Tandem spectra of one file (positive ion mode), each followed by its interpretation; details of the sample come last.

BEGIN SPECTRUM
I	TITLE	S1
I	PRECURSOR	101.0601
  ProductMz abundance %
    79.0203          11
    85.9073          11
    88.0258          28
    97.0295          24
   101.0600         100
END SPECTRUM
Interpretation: Best ion formula, uncertain: C5H9O2+. A better scan would help confirm this. RT = 3.3 min

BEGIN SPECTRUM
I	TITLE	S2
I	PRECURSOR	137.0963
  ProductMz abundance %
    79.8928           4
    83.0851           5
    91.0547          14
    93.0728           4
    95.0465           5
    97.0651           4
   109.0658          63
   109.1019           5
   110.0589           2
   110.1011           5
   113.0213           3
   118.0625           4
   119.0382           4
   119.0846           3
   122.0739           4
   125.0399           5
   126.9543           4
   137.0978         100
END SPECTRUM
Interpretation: Mass differences fit C2H4 to 109.0658, C2H6O to 91.0547. Low-mass fragments fit 97.0651 C6H9O+, 91.0547 C7H7+. Commonly read as 91.0547 (benzyl or tropylium), though other structures fit. No confident formula. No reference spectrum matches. RT = 3.3 min

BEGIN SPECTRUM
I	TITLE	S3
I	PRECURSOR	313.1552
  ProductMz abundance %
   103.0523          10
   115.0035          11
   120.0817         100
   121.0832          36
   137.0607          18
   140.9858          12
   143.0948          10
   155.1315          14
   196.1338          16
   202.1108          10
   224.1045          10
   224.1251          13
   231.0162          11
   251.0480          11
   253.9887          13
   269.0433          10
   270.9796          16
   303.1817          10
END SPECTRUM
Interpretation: Tentatively Phe-Phe, NC(Cc1ccccc1)C(=O)NC(Cc1ccccc1)C(=O)O or a related isomer (C18H20N2O3, [M+H]+). RT = 3.3 min

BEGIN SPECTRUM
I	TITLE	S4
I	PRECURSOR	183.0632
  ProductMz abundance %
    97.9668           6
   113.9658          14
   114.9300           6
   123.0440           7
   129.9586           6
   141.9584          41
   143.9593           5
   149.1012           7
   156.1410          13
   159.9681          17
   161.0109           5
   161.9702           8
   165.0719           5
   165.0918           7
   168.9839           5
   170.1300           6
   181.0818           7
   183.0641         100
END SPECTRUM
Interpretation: Reads as inorganic or metal-containing ion. A better scan would help confirm this. Estimated probability 0.78. RT = 3.3 min

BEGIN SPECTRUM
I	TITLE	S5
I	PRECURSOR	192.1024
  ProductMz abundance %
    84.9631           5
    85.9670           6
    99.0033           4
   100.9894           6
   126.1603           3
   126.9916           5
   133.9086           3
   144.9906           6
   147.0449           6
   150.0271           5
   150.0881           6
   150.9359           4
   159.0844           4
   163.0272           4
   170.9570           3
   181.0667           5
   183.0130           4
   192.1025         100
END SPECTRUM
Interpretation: Best ion formula, uncertain: C11H14NO2+. A better scan would help confirm this. RT = 3.3 min

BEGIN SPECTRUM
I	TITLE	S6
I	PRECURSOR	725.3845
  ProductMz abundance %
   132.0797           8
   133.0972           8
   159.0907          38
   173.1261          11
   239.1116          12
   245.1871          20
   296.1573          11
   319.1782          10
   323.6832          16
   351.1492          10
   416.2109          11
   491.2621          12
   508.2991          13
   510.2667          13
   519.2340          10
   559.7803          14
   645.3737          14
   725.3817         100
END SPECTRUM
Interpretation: Low-mass fragments fit 133.0972 C5H13N2O2+. No confident formula. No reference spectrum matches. RT = 3.4 min

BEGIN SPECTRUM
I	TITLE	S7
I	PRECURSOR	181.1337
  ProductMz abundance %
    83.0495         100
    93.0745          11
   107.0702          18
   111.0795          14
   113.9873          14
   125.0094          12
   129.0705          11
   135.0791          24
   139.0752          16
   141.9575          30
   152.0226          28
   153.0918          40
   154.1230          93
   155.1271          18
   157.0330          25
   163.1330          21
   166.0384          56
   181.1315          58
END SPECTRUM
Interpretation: Mass differences fit HCN to 154.1230. Low-mass fragments fit 154.1230 C9H16NO+, 83.0495 C5H7O+. No confident formula. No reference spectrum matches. RT = 3.4 min

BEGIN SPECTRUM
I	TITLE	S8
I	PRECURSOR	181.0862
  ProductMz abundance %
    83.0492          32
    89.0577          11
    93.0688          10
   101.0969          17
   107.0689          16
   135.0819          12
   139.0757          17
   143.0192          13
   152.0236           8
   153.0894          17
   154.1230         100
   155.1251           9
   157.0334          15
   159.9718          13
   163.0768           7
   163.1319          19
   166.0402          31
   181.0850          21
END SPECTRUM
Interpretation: Best ion formula, uncertain: C10H13O3+. Some main peaks are unassigned, so the spectrum may be mixed. RT = 3.4 min

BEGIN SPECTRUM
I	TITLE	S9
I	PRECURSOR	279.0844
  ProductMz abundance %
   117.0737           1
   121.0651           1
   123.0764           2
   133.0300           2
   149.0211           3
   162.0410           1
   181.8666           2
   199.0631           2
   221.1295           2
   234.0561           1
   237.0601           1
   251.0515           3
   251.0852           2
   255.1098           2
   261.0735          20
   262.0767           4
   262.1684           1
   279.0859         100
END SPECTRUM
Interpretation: Mass differences fit H2O to 261.0735. Low-mass fragments fit 162.0410 C6H4N5O+, 121.0651 C8H9O+. No confident formula. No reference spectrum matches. RT = 3.4 min

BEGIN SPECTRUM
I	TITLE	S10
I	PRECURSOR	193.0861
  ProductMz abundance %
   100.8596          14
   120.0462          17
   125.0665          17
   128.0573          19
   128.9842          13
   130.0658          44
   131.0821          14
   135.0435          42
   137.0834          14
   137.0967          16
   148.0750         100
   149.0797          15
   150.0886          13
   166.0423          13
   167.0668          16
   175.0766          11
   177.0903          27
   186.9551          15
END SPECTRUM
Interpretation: Best ion formula, uncertain: C11H13O3+. Possibly formed in the source. RT = 3.4 min

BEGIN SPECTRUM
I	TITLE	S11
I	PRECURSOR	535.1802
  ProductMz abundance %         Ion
   221.0064          10 C8H6NaO6+
   221.1152           8 C11H18NaO3+
   239.9303          10
   241.0999           9
   251.0279           8
   251.0609           9
   261.0704          10
   277.1515           8
   279.0850         100 C12H16NaO6+
   282.1492          10
   283.1265           8
   301.0783          10
   328.9812          10
   397.1611          10
   402.1275          13
   422.0515           8
   458.1896          10
   464.8676           8
END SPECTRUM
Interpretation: Best ion formula, uncertain: C24H32NaO12+. A better scan would help confirm this. Estimated probability 0.53. RT = 3.5 min

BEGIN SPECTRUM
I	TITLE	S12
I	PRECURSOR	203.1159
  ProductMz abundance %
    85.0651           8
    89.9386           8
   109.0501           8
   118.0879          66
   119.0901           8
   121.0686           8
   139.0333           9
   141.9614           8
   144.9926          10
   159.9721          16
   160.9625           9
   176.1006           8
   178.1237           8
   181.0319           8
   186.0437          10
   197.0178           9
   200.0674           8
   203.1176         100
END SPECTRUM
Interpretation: Low-mass fragments fit 85.0651 C5H9O+. No confident formula. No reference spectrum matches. RT = 3.5 min

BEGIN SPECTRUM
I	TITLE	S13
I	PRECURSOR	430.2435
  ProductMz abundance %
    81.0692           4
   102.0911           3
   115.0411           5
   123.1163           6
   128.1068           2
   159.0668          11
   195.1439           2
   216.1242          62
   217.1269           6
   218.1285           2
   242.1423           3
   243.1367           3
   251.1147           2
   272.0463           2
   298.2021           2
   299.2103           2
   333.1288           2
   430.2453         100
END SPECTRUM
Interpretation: Ion formula C21H36NO8+; adduct and structure open. RT = 3.5 min

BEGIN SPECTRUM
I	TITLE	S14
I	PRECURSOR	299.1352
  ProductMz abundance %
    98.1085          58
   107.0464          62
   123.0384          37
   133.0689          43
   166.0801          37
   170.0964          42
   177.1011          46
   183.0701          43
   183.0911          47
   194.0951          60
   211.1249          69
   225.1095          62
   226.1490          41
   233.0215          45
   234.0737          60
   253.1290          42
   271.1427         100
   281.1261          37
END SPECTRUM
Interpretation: Mass differences fit CH2O2 to 253.1290. Low-mass fragments fit 170.0964 C12H12N+. No confident formula. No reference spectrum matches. RT = 3.5 min

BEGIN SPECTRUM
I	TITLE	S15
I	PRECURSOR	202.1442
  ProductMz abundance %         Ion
    75.0261           8
    85.0652          38    C5H9O+
   101.9856           6
   106.9436           8
   111.0445          15 C6H7O2+ (C4H13NO lost)
   118.0863         100 C5H12NO2+ (C5H8O lost)
   119.0852          15 C9H11+ (CH9NO3 lost)
   136.9555           8
   156.1389           8 C9H18NO+ (CH2O2 lost)
   159.0985           8
   159.9654          11
   161.9951           7
   177.9787           6
   179.9933           9
   184.1363          10
   185.1443           6
   188.0451           7
   202.1434          50 precursor
END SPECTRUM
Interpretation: Ion C10H20NO3+, likely [M+H]+ of C10H19NO3; structure open. Likely class: Carboxylic acids and derivatives. Estimated probability 0.76. RT = 3.5 min

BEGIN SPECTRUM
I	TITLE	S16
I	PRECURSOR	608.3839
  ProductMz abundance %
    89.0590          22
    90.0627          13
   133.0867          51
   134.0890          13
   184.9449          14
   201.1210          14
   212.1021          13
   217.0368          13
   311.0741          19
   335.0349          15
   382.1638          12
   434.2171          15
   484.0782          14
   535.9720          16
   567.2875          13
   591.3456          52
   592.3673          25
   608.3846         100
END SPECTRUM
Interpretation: Best ion formula, uncertain: C26H58NO14+. A better scan would help confirm this. RT = 3.5 min

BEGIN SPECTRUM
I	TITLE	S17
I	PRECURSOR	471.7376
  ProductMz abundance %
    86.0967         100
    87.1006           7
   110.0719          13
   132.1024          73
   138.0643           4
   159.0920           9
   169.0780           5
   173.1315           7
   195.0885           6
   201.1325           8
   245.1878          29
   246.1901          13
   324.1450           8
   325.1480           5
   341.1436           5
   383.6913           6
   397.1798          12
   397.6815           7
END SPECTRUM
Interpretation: Low-mass fragments fit 159.0920 C10H11N2+, 132.1024 C6H14NO2+, 86.0967 C5H12N+. Commonly read as 86.0967 (leucine or isoleucine immonium), though other structures fit. No confident formula. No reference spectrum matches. RT = 3.5 min

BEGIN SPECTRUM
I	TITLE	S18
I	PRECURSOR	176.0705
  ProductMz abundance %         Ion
   114.0248           4
   115.0530           3
   117.0008           4
   117.0606           5
   117.9538           4
   124.0333           3
   129.0701           5
   130.0651         100 C9H8N+ indolylmethyl (quinolinium)
   131.0694          25
   135.0337           4
   144.0548           4
   147.0879           4
   149.0260           4
   152.0621           4
   154.0242           7
   157.0159           3
   157.9454           5
   176.0703          53 precursor
END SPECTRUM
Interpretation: Likely Indole-3-acetic acid, O=C(O)Cc1c[nH]c2ccccc12 (C10H9NO2, [M+H]+). A better scan would help confirm this. Estimated probability 0.71. RT = 3.5 min.
Candidates for C10H9NO2 [M+H]+, with the chance of each: Indole-3-acetic acid, O=C(O)Cc1c[nH]c2ccccc12 (71%) | something else (29%)

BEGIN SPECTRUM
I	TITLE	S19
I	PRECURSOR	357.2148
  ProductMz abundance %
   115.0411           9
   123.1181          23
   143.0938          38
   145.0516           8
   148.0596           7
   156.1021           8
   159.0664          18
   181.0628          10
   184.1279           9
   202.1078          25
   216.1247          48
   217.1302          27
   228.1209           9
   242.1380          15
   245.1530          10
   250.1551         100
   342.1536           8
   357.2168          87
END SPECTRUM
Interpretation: Low-mass fragments fit 156.1021 C8H14NO2+. No confident formula. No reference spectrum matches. RT = 3.6 min

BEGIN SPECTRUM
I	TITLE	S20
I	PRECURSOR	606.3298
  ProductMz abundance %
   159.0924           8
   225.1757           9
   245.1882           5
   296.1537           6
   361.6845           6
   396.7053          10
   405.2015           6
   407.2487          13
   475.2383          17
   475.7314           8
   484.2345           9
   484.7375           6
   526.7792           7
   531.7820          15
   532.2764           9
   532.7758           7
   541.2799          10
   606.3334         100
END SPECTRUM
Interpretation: No confident formula. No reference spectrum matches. RT = 3.6 min

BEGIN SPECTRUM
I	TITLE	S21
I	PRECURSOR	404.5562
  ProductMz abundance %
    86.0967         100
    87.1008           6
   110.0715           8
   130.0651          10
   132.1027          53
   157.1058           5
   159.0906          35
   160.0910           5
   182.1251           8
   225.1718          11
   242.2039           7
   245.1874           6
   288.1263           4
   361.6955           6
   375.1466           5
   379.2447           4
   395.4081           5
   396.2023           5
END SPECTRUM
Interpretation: Low-mass fragments fit 130.0651 C9H8N+, 110.0715 C5H8N3+, 86.0967 C5H12N+. Commonly read as 86.0967 (leucine or isoleucine immonium), though other structures fit. No confident formula. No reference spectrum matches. RT = 3.7 min

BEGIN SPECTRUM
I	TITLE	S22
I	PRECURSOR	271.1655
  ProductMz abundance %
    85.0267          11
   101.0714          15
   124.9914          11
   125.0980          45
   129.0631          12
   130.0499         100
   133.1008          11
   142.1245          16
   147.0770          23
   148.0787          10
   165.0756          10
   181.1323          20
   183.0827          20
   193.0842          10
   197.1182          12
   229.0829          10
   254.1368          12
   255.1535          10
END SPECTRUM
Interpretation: Ion C13H23N2O4+, likely [M+H]+ of C13H22N2O4; structure open. RT = 3.7 min

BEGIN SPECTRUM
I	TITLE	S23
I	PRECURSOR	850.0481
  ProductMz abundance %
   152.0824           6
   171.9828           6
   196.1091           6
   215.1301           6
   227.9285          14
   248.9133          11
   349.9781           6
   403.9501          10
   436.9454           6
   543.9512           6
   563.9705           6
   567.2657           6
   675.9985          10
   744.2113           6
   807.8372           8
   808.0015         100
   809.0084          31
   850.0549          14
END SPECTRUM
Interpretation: Mass differences fit C3H6 to 808.0015. Low-mass fragments fit 152.0824 C7H10N3O+. No confident formula. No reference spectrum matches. RT = 3.7 min

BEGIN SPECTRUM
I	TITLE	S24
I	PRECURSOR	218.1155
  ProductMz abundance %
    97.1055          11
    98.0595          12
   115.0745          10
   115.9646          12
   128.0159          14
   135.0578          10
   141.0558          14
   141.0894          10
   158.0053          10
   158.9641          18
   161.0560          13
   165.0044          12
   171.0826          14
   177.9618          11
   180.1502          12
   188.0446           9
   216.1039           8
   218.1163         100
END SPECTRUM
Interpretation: Best ion formula, uncertain: C11H17NNaO2+. This ion alone may not settle the call. RT = 3.7 min

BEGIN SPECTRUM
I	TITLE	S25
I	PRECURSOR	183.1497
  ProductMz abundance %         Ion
    83.0482           2
    84.0524           2
    84.9569           2
    85.0646           4
   155.1250           2
   156.1388         100 C9H18NO+ (HCN lost)
   157.1422           7
   159.9700           5
   177.9774           2
   183.1500          54 precursor
END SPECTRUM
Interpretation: Ion C10H19N2O+, likely [M+H]+ of C10H18N2O; structure open. A better scan would help confirm this. Estimated probability 0.91. RT = 3.8 min

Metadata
Organism or sample type: Homo sapiens
Instrument: maXis 4G
Preparation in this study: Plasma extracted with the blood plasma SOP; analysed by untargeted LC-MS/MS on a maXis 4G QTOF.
Material: blood plasma
Clinical group: healthy
Dataset: Nobel twin study blood plasma
